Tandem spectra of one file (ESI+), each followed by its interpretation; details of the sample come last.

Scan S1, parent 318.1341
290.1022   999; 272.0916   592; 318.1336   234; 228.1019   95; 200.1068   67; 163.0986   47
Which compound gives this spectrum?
Likely formula C17H19NO5 ([M+H]+, ion C17H20NO5+). Confidence 0.87. Retention time: 5.6 min.
Peak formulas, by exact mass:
200.1068: C13H14NO+ (C4H6O4 lost)
228.1019: C14H14NO2+ (C3H6O3 lost)
272.0916: C15H14NO4+ (C2H6O lost)
290.1022: C15H16NO5+ (C2H4 lost)
318.1336: C17H20NO5+ precursor

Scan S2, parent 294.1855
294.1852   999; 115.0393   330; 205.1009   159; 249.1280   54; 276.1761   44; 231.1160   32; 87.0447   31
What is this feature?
Composition C20H24NO+; not identified further. A better scan would help confirm this. Retention time: 5.7 min.

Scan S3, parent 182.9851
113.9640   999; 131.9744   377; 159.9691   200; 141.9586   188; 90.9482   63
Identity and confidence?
Reads as inorganic or metal-containing ion. Confidence 0.80. Retention time: 5.7 min.

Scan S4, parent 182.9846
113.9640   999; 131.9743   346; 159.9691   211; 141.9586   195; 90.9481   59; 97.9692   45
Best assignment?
Reads as inorganic or metal-containing ion. Confidence 0.80. Retention time: 5.9 min.

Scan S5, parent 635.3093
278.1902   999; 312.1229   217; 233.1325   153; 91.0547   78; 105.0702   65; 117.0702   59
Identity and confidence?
Low-mass fragments fit 117.0702 C9H9+, 105.0702 C8H9+, 91.0547 C7H7+. Tentative formulas, best first: C37H44N2NaO6+ (score 0.13, explains 94%). Retention time: 5.9 min.

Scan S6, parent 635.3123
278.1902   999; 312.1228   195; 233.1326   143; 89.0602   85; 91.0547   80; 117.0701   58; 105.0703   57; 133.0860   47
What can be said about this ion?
Low-mass fragments fit 117.0701 C9H9+, 105.0703 C8H9+, 91.0547 C7H7+, 89.0602 C4H9O2+. Tentative formulas, best first: C39H43N2O6+ (score 0.23, explains 87%). Retention time: 5.9 min.

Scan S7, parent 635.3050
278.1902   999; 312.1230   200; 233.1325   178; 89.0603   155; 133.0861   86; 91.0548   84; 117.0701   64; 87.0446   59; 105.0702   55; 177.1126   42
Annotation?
Low-mass fragments fit 133.0861 C6H13O3+, 117.0701 C9H9+, 105.0702 C8H9+, 91.0548 C7H7+, 89.0603 C4H9O2+, 87.0446 C4H7O2+. Commonly read as 89.0603 (polyethylene glycol unit), though other structures fit. Retention time: 5.9 min.

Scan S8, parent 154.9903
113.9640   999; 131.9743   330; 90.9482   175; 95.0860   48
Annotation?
Probably not a sample metabolite as such: iron adduct ion, FeC4H7N2O+. Confidence 0.92. Retention time: 6.0 min.

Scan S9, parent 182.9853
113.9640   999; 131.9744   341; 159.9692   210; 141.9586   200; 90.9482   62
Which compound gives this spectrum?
Reads as inorganic or metal-containing ion. Confidence 0.80. Retention time: 6.0 min.

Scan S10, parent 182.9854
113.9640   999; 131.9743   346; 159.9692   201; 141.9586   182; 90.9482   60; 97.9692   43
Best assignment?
Reads as inorganic or metal-containing ion. Confidence 0.80. Retention time: 6.1 min.

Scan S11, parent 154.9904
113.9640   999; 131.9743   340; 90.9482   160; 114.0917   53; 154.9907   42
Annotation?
Probably not a sample metabolite as such: iron adduct ion, FeC4H7N2O+. Confidence 0.92. Retention time: 6.1 min.

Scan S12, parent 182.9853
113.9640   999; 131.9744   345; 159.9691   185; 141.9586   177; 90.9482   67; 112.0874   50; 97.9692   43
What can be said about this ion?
Reads as inorganic or metal-containing ion. A better scan would help confirm this. Confidence 0.78. Retention time: 6.1 min.

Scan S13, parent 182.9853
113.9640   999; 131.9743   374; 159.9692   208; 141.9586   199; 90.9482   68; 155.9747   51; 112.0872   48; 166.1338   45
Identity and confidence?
Reads as inorganic or metal-containing ion. Confidence 0.80. Retention time: 6.2 min.

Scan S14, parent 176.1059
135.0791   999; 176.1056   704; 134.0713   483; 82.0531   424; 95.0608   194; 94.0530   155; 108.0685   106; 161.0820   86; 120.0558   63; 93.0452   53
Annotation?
Low-mass fragments fit 161.0820 C8H9N4+, 134.0713 C7H8N3+, 120.0558 C6H6N3+. Retention time: 6.2 min.

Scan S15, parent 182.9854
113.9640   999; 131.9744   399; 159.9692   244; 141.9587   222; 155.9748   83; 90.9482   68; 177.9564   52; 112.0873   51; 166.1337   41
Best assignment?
Reads as inorganic or metal-containing ion. Confidence 0.80. Retention time: 6.3 min.

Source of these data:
Acquired on: Q Exactive
Preparation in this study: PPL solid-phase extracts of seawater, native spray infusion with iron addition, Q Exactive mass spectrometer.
Run type: pooled QC
Method: native spray with iron addition, Q Exactive
Project: CCE 2017 Functional Metabolomics (Native Spray - Iron Addition)
